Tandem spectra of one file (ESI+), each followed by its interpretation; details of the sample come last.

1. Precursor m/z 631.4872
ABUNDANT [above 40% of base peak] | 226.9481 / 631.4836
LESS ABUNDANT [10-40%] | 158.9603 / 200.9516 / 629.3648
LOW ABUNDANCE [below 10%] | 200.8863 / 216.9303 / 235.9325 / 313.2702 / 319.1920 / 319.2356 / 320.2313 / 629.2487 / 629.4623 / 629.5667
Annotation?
The ion is C37H68NaO6+. This scan alone may not settle the call. Some main peaks are unassigned, so the spectrum may be mixed. Retention 557 s.

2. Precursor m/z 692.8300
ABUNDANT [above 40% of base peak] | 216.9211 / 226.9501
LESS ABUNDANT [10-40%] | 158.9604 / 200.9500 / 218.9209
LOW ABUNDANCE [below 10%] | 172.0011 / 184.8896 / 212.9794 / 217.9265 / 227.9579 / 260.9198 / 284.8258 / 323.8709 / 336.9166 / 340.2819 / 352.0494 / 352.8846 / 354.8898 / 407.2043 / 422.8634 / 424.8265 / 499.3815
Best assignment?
Likely inorganic or metal-containing ion. Estimated probability 0.80. Retention 539 s.

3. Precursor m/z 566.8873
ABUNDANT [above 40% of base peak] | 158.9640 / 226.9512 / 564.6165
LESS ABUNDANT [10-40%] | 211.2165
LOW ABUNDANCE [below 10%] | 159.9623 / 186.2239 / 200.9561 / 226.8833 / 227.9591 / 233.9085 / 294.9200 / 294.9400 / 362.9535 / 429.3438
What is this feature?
Likely inorganic or metal-containing ion. Estimated probability 0.80. Retention 557 s.

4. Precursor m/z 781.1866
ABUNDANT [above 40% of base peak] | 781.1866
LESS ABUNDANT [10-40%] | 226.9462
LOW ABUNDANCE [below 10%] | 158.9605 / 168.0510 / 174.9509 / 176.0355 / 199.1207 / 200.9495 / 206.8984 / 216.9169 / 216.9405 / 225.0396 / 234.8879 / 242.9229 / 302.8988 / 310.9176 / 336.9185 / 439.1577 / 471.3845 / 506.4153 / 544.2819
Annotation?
Likely siloxane background ion. This scan alone may not settle the call. Estimated probability 0.93. Retention 537 s.

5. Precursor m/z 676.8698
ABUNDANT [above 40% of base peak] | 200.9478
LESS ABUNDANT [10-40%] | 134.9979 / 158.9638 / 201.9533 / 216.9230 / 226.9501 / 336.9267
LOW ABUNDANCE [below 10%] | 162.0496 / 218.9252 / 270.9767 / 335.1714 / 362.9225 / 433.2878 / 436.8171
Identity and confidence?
Likely inorganic or metal-containing ion. Estimated probability 0.80. Retention 549 s.

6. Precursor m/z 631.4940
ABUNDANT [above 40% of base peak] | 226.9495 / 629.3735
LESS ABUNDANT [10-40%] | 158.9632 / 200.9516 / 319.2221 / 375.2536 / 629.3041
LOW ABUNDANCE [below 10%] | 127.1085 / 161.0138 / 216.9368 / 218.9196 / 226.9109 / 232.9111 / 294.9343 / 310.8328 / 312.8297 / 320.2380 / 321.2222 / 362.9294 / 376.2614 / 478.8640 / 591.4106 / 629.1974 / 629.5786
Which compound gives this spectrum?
The ion is C37H68NaO6+. This scan alone may not settle the call. Some main peaks are unassigned, so the spectrum may be mixed. Retention 559 s.

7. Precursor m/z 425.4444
ABUNDANT [above 40% of base peak] | 186.2203 [C12H28N+] / 214.2521 [C14H32N+] / 425.4425 [precursor]
LOW ABUNDANCE [below 10%] | 187.2229 / 215.2493 [C13H31N2+] / 257.2558 [C15H33N2O+]
Annotation?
[M+H]+ of C27H56N2O; probably 1-dodecyl-3-tetradecylurea, CCCCCCCCCCCCCCNC(=O)NCCCCCCCCCCCC or a near isomer. Estimated probability 0.74. Retention 543 s.
Chance of each structure for C27H56N2O [M+H]+: 1-dodecyl-3-tetradecylurea, CCCCCCCCCCCCCCNC(=O)NCCCCCCCCCCCC: 74%; none of these: 26%

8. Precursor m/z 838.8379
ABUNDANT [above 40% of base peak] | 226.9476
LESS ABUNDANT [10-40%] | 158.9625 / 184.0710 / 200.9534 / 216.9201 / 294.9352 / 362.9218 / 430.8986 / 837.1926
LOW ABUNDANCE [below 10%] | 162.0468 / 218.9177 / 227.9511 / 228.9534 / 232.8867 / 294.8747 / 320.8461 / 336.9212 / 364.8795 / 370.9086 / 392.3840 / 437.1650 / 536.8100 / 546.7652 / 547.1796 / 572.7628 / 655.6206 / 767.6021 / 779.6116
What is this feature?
Reads as salt cluster ion (C12H8O20F6Na11+). This scan alone may not settle the call. Estimated probability 0.88. Retention 543 s.

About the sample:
Source given for the study: animalia
MS platform: maXis
Preparation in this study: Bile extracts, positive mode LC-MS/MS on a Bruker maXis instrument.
Material: bile
Method: positive mode LC-MS/MS, maXis
Project: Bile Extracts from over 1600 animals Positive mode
